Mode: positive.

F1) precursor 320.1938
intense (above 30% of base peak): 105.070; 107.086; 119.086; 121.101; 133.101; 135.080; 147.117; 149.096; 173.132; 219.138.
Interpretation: Likely formula C19H26O4 ([M+H]+, ion C19H27O4+). The selected precursor is its M+1 isotope peak. Confidence 0.74. Observed at 4.8 min.

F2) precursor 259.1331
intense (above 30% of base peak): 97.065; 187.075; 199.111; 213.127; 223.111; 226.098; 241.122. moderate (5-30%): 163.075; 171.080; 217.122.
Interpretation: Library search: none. No confident formula. By mass alone: 97.065 C6H9O+. Observed at 4.8 min.

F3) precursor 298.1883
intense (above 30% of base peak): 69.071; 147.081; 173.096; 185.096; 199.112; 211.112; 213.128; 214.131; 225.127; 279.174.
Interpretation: Composition C20H25O2+; not identified further. The selected precursor is its M+1 isotope peak. Confidence 0.95. Observed at 5.0 min.

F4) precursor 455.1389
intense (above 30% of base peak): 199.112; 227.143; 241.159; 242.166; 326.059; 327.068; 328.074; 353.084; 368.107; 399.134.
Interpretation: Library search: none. No confident formula. Observed at 5.0 min.

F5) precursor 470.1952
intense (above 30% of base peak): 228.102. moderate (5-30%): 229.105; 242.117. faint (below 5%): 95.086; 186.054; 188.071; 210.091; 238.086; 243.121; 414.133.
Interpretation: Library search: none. No confident formula. Observed at 5.3 min.

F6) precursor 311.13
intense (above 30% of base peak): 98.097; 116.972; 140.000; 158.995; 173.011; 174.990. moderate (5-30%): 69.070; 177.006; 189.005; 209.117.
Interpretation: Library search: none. No confident formula. By mass alone: 98.097 C6H12N+. Observed at 5.3 min.

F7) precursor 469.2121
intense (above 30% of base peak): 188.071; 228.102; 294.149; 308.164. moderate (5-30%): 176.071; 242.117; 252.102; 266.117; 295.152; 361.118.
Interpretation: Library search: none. No confident formula. Observed at 5.4 min.

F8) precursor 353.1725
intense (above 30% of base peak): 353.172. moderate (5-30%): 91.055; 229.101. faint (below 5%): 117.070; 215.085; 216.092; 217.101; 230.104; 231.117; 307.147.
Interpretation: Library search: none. No confident formula. By mass alone: 117.070 C9H9+, 91.055 C7H7+. Commonly read as 91.055 (benzyl or tropylium), though other structures fit. Observed at 5.5 min.

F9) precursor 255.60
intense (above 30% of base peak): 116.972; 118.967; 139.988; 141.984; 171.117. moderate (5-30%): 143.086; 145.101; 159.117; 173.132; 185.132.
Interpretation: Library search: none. No confident formula. Observed at 5.5 min.

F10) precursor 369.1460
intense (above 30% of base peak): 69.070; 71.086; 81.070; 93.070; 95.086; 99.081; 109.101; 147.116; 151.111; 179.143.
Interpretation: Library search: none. No confident formula. By mass alone: 109.101 C8H13+, 99.081 C6H11O+, 95.086 C7H11+, 93.070 C7H9+, 81.070 C6H9+, 71.086 C5H11+, 69.070 C5H9+. Observed at 5.5 min.

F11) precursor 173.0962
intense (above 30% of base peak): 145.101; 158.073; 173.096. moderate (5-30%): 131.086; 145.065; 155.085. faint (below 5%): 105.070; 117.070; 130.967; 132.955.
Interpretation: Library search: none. No confident formula. By mass alone: 155.085 C12H11+, 145.101 C11H13+, 145.065 C10H9O+, 131.086 C10H11+, 117.070 C9H9+, 105.070 C8H9+. Observed at 5.6 min.

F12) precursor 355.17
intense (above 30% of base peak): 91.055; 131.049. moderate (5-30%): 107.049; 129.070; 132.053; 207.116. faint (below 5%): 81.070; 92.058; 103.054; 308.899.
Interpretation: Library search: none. No confident formula. By mass alone: 131.049 C9H7O+, 129.070 C10H9+, 107.049 C7H7O+, 91.055 C7H7+. Commonly read as 91.055 (benzyl or tropylium), though other structures fit. Observed at 5.6 min.

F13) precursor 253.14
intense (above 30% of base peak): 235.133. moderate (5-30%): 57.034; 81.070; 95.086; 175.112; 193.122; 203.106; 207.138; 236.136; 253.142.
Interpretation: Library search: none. No confident formula. By mass alone: 95.086 C7H11+, 81.070 C6H9+. Observed at 5.7 min.

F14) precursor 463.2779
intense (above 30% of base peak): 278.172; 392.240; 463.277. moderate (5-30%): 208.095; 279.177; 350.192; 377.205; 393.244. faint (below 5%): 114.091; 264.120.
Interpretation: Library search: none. No confident formula. Observed at 5.9 min.

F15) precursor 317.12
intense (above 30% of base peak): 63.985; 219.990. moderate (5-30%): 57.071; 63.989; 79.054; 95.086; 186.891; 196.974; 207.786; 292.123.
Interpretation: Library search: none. No confident formula. By mass alone: 79.054 C6H7+. Observed at 6.1 min.

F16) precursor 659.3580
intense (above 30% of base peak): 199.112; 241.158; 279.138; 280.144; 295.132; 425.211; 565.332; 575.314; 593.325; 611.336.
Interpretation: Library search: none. No confident formula. Observed at 6.1 min.

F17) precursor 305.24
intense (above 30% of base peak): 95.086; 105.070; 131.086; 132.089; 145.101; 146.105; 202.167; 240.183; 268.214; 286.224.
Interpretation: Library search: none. No confident formula. By mass alone: 105.070 C8H9+, 95.086 C7H11+. Observed at 6.1 min.

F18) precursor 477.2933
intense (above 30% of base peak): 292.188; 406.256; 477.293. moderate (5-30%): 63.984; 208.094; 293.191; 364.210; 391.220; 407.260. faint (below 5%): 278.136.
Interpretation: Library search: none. No confident formula. Observed at 6.2 min.

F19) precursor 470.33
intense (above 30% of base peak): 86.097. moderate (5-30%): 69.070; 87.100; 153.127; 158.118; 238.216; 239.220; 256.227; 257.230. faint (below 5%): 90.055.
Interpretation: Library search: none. No confident formula. By mass alone: 158.118 C8H16NO2+, 153.127 C10H17O+, 86.097 C5H12N+, 69.070 C5H9+. Commonly read as 86.097 (leucine or isoleucine immonium), though other structures fit. Observed at 6.5 min.

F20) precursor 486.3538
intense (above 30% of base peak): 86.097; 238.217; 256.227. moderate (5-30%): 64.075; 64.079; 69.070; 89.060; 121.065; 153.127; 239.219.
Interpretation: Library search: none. No confident formula. By mass alone: 153.127 C10H17O+, 121.065 C8H9O+, 89.060 C4H9O2+, 86.097 C5H12N+, 69.070 C5H9+. Commonly read as 89.060 (polyethylene glycol unit), 86.097 (leucine or isoleucine immonium), though other structures fit. Observed at 6.5 min.

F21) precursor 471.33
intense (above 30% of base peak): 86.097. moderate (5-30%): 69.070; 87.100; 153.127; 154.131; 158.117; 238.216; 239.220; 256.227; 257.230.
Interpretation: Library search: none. No confident formula. By mass alone: 158.117 C8H16NO2+, 153.127 C10H17O+, 86.097 C5H12N+, 69.070 C5H9+. Commonly read as 86.097 (leucine or isoleucine immonium), though other structures fit. Observed at 6.5 min.

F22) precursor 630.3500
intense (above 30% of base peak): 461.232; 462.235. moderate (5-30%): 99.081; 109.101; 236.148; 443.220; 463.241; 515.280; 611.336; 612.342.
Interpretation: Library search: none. No confident formula. By mass alone: 109.101 C8H13+, 99.081 C6H11O+. Observed at 6.6 min.

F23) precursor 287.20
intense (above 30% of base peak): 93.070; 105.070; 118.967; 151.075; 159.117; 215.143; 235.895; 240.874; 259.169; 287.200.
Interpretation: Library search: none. No confident formula. By mass alone: 159.117 C12H15+, 105.070 C8H9+, 93.070 C7H9+. Observed at 6.6 min.

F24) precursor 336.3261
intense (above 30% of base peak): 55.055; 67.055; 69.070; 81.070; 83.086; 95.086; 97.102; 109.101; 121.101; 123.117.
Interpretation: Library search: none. No confident formula. By mass alone: 123.117 C9H15+, 121.101 C9H13+, 109.101 C8H13+, 97.102 C7H13+, 95.086 C7H11+, 83.086 C6H11+, 81.070 C6H9+, 69.070 C5H9+. Observed at 6.7 min.

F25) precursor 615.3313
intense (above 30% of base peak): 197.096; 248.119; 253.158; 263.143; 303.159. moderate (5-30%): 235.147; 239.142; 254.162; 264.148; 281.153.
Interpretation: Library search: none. No confident formula. Observed at 6.7 min.

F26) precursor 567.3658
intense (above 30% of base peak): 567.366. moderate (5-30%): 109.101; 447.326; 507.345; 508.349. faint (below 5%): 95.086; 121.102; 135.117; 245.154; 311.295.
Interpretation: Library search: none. No confident formula. By mass alone: 135.117 C10H15+, 121.102 C9H13+, 109.101 C8H13+, 95.086 C7H11+. Observed at 6.8 min.

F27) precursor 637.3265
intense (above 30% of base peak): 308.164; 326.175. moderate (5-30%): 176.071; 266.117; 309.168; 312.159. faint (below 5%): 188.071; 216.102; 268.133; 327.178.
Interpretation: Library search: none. No confident formula. Observed at 6.9 min.

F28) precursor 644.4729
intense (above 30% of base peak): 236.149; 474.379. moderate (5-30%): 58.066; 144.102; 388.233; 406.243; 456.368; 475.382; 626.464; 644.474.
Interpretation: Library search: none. No confident formula. By mass alone: 144.102 C7H14NO2+. Observed at 6.9 min.

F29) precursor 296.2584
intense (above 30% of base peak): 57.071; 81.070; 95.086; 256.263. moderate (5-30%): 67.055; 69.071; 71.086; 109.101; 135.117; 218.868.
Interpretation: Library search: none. No confident formula. By mass alone: 135.117 C10H15+, 109.101 C8H13+, 95.086 C7H11+, 81.070 C6H9+, 71.086 C5H11+, 67.055 C5H7+. Observed at 7.1 min.

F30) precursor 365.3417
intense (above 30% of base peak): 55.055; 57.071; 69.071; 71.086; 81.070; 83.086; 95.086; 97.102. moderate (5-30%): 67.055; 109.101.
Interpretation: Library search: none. No confident formula. By mass alone: 109.101 C8H13+, 97.102 C7H13+, 95.086 C7H11+, 83.086 C6H11+, 81.070 C6H9+. Observed at 7.2 min.

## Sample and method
Source: Euphorbiaceae
MS platform: Q-Exactive Plus
Preparation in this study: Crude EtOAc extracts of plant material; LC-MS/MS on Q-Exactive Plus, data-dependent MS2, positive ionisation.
Setting: New Caledonia
Extract: ethyl acetate
Material: plant crude extract
Method: Q-Exactive Plus, ddMS2, positive mode
Title: New Caledonian Euphorbiaceae part2
MassIVE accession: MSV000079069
